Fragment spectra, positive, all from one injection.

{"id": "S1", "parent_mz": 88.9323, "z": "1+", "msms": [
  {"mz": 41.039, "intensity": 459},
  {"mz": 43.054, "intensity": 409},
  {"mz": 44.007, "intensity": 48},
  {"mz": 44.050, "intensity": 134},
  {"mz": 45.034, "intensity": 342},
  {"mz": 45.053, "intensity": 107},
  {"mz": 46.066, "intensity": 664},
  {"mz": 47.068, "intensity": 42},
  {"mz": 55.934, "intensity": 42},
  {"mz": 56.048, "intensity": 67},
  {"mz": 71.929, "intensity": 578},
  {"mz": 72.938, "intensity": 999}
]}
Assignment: Likely iron adduct ion: FeHO2+. Confidence 0.97.

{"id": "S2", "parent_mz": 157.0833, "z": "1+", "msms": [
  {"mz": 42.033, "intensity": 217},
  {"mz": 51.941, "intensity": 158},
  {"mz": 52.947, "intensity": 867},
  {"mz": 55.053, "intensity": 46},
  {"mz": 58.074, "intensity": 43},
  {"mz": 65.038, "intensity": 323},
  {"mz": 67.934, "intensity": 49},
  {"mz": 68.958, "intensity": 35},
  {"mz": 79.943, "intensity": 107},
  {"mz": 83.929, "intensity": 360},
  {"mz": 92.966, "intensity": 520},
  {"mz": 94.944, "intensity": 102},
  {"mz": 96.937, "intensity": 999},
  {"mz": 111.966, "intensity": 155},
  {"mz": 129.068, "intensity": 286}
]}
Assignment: Reads as inorganic or metal-containing ion. Confidence 0.80.

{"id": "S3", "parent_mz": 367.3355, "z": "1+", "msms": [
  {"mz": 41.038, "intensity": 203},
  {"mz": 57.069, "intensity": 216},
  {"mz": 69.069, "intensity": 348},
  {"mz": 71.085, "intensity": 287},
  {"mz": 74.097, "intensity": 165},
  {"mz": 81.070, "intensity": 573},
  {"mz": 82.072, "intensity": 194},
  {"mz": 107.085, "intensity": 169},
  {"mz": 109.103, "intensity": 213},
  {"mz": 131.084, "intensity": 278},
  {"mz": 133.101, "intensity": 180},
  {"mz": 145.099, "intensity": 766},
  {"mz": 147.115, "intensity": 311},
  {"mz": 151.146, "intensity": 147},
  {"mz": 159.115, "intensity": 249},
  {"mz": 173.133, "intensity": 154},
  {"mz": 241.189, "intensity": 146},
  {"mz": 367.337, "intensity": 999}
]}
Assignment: The ion is C27H43+.

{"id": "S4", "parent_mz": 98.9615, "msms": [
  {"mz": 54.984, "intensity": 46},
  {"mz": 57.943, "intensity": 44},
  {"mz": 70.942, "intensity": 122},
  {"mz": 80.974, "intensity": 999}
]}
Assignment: Reads as inorganic or metal-containing ion. Confidence 0.65.

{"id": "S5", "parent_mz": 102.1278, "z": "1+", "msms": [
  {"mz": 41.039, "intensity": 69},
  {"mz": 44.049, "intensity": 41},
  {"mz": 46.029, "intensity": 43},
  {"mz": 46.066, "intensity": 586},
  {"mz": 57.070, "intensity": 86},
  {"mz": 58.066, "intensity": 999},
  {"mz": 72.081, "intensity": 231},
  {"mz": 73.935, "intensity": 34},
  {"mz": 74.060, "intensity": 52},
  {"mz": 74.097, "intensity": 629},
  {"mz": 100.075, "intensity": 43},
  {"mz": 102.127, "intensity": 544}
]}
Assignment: [M+H]+ of C6H15N, probably Triethylamine, CCN(CC)CC. Likely class: Organonitrogen compounds. Confidence 0.80.
Fragment ions: 41.039: C3H5+ loss of C3H11N; 44.049: C2H6N+ loss of C4H10; 46.066: C2H8N+ loss of C4H8; 57.070: C4H9+ loss of C2H7N; 58.066: C3H8N+ loss of C3H8; 72.081: C4H10N+ loss of C2H6; 74.097: C4H12N+ loss of C2H4; 102.127: C6H16N+ precursor
Candidates for C6H15N [M+H]+, with the chance of each: Triethylamine, CCN(CC)CC, p=0.80; none of these, p=0.20

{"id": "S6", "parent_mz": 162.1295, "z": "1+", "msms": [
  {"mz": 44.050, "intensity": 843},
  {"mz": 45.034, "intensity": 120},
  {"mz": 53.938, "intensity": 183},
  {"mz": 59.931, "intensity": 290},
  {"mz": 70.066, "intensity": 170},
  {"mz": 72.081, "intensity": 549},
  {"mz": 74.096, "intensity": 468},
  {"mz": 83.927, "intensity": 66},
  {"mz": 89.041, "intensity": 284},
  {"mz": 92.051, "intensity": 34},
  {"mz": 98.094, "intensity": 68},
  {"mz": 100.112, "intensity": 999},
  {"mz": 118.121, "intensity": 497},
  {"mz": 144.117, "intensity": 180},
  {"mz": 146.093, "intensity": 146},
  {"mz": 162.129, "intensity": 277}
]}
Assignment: By mass alone: 100.112 C6H14N+, 74.096 C4H12N+, 72.081 C4H10N+, 44.050 C2H6N+.

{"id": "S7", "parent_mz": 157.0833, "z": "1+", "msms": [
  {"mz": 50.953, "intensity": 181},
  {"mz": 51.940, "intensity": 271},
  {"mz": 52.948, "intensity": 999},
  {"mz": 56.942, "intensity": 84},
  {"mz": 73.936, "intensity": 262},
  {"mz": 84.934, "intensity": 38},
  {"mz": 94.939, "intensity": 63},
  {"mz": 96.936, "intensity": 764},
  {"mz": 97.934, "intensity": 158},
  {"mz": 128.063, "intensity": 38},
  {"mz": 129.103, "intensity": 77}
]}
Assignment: Reads as inorganic or metal-containing ion. Confidence 0.80.

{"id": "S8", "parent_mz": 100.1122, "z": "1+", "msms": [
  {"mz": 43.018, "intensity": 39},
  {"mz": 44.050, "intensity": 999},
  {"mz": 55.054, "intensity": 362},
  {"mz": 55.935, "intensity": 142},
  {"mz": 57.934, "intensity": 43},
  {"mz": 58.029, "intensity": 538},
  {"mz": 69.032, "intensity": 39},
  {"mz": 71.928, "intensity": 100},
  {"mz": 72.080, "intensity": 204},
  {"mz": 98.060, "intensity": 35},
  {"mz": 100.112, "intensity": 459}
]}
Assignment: Ion formula probably C6H14N+. The call may need more than this one scan. Confidence 0.84.
Fragment ions: 44.050: C2H6N+ loss of C4H8; 55.054: C4H7+ loss of C2H7N; 72.080: C4H10N+ loss of C2H4; 100.112: C6H14N+ precursor
Candidates for C6H13N [M+H]+, with the chance of each: CC1CCCCN1, p=0.09; Cyclohexylamine, NC1CCCCC1, p=0.05; none of these, p=0.86

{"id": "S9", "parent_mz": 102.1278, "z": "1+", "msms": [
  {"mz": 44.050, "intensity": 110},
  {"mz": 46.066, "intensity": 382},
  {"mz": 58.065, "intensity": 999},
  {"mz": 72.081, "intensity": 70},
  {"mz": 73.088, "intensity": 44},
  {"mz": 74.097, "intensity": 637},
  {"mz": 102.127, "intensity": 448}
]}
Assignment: [M+H]+ of C6H15N, probably Triethylamine, CCN(CC)CC. Likely class: Organonitrogen compounds. Confidence 0.80.
Fragment ions: 44.050: C2H6N+ loss of C4H10; 46.066: C2H8N+ loss of C4H8; 58.065: C3H8N+ loss of C3H8; 72.081: C4H10N+ loss of C2H6; 74.097: C4H12N+ loss of C2H4; 102.127: C6H16N+ precursor
Candidates for C6H15N [M+H]+, with the chance of each: Triethylamine, CCN(CC)CC, p=0.80; none of these, p=0.20

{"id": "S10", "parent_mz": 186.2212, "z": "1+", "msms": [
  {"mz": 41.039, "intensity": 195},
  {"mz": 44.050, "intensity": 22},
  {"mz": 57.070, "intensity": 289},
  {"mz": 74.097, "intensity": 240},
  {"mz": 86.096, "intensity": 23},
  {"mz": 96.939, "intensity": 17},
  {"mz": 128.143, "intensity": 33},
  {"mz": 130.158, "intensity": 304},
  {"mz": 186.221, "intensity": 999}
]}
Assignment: The ion is C12H28N+. Likely class: Organonitrogen compounds. Confidence 1.00.
Fragment ions: 41.039: C3H5+; 44.050: C2H6N+; 57.070: C4H9+; 74.097: C4H12N+; 86.096: C5H12N+; 128.143: C8H18N+ loss of C4H10; 186.221: C12H28N+ precursor

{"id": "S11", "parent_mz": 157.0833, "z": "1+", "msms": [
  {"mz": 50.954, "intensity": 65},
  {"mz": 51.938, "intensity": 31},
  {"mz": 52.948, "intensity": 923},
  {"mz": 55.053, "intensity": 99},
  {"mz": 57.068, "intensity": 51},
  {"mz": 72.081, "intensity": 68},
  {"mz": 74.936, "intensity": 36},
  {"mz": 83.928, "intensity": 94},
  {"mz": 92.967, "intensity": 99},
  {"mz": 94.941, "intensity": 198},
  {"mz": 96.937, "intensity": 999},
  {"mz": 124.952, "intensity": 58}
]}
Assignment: Reads as inorganic or metal-containing ion. Confidence 0.80.

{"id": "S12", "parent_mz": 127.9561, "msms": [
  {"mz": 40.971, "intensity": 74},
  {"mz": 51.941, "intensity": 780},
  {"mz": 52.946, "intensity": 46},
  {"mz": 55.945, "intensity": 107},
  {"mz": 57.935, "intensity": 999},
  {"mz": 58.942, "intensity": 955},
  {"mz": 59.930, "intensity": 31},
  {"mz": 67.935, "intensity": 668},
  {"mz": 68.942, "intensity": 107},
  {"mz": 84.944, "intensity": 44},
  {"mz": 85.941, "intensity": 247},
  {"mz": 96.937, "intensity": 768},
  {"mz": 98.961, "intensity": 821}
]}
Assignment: Reads as inorganic or metal-containing ion. Confidence 0.80.

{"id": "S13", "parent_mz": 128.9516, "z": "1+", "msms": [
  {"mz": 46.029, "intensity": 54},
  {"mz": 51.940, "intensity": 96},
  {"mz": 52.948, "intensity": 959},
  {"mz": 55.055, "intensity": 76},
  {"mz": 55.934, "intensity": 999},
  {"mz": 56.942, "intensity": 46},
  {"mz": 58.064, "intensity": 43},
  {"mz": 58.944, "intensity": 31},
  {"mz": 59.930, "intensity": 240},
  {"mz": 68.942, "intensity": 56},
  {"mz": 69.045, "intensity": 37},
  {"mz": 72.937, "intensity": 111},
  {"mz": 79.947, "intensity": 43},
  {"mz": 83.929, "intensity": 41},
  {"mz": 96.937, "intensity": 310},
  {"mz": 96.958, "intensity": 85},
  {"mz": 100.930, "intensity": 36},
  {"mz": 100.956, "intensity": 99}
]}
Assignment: Reads as inorganic or metal-containing ion. Confidence 0.80.

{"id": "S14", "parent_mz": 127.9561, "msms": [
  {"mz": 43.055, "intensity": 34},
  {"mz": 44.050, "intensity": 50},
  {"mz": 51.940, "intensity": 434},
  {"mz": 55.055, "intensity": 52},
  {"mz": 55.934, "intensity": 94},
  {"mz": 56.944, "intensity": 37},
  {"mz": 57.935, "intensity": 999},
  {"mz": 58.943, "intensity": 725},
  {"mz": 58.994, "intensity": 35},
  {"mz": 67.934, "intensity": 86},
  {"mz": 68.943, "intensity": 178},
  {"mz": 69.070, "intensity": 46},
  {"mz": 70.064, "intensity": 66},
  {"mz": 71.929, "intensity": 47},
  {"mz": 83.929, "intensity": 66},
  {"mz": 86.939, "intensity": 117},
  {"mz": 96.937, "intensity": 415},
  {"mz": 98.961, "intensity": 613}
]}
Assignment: Reads as inorganic or metal-containing ion. Confidence 0.80.

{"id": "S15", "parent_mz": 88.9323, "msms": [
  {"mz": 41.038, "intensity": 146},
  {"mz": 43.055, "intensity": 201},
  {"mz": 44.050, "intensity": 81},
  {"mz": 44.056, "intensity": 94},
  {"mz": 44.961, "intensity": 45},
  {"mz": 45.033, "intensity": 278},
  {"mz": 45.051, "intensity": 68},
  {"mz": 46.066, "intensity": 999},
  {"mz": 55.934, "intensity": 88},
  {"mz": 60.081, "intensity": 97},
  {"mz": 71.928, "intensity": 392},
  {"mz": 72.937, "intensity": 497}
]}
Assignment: Likely iron adduct ion: FeHO2+. Confidence 0.97.

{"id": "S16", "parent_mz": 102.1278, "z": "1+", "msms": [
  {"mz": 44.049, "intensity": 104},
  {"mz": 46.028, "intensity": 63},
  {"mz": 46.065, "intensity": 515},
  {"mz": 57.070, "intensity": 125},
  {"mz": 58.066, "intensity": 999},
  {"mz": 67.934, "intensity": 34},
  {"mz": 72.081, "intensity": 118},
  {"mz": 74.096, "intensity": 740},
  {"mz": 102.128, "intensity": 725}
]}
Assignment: [M+H]+ of C6H15N, probably Triethylamine, CCN(CC)CC. Likely class: Organonitrogen compounds. Confidence 0.80.
Fragment ions: 44.049: C2H6N+ loss of C4H10; 46.065: C2H8N+ loss of C4H8; 57.070: C4H9+ loss of C2H7N; 58.066: C3H8N+ loss of C3H8; 72.081: C4H10N+ loss of C2H6; 74.096: C4H12N+ loss of C2H4; 102.128: C6H16N+ precursor
Candidates for C6H15N [M+H]+, with the chance of each: Triethylamine, CCN(CC)CC, p=0.80; none of these, p=0.20

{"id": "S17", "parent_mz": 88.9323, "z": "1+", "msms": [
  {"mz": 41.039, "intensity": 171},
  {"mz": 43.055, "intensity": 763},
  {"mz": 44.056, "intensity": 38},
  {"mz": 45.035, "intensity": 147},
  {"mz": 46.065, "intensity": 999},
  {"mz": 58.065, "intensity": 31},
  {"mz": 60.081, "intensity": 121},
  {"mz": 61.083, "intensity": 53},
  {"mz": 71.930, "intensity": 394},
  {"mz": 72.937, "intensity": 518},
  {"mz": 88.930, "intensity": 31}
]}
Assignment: Likely iron adduct ion: FeHO2+. Confidence 0.97.

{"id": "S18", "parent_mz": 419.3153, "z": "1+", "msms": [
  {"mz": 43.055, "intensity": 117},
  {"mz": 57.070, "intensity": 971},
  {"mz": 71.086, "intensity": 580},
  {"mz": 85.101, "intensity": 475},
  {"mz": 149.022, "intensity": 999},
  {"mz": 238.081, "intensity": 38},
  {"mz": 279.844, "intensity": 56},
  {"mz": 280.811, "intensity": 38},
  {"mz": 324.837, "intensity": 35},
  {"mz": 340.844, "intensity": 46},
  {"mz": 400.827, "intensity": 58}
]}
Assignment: The ion is C26H43O4+. Likely class: Benzene and substituted derivatives. This scan alone may not settle the call. Confidence 0.98.
Fragment ions: 43.055: C3H7+; 57.070: C4H9+; 71.086: C5H11+; 85.101: C6H13+

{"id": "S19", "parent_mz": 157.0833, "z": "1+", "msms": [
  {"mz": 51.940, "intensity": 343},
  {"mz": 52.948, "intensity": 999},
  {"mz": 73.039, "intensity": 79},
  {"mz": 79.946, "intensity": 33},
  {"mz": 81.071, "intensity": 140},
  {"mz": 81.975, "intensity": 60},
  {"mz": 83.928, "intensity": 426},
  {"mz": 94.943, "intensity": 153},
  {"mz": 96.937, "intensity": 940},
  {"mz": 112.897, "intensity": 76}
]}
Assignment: Reads as inorganic or metal-containing ion. Confidence 0.80.

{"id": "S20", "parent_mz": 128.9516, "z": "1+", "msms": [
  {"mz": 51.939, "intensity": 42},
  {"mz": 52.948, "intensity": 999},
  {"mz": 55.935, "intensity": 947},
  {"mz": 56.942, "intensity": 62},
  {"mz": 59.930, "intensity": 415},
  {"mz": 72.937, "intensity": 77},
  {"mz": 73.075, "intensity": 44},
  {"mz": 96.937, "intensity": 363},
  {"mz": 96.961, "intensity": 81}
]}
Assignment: Reads as inorganic or metal-containing ion. Confidence 0.80.

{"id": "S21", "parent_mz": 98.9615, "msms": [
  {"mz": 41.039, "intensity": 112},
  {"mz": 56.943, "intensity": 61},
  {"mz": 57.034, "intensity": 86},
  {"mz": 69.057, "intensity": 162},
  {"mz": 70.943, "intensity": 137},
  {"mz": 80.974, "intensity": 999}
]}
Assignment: Reads as inorganic or metal-containing ion. Confidence 0.80.

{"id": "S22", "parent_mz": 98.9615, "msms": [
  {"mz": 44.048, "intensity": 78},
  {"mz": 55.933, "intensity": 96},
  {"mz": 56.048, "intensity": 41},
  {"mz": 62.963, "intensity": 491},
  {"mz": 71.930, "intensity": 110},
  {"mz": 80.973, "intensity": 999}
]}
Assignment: Reads as inorganic or metal-containing ion. Confidence 0.80.

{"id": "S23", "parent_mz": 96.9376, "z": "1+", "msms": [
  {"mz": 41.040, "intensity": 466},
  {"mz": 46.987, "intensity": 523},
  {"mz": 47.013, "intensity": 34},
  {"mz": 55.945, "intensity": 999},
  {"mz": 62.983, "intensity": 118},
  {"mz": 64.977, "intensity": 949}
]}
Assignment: Reads as inorganic or metal-containing ion. Confidence 0.80.

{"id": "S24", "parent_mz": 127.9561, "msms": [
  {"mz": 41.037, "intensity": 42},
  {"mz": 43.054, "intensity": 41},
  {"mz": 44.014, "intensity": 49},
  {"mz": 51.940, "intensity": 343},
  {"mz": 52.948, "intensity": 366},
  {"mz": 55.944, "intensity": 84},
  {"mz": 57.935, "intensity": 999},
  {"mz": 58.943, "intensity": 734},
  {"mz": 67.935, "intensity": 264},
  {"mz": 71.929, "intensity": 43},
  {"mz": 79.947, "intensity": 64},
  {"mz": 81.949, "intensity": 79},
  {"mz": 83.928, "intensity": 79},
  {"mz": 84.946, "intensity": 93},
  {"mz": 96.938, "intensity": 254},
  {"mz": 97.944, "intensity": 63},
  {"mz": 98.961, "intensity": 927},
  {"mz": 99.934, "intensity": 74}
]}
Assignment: Reads as inorganic or metal-containing ion. Confidence 0.80.

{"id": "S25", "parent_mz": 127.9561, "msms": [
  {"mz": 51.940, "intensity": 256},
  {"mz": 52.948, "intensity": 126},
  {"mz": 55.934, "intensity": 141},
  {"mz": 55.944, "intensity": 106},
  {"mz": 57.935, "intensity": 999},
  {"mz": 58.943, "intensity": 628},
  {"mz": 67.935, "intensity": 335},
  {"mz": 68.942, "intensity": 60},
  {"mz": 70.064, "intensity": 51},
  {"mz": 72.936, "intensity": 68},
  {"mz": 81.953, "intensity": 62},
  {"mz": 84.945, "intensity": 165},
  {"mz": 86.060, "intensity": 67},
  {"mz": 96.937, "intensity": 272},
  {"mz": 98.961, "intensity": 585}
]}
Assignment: Reads as inorganic or metal-containing ion. Confidence 0.80.

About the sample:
Sample origin: Homo sapiens
Mass spectrometer: 6545 Q-TOF LC/MS
Data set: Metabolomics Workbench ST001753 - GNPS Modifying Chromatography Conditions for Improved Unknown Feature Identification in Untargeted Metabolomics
Tags: GNPS
Repository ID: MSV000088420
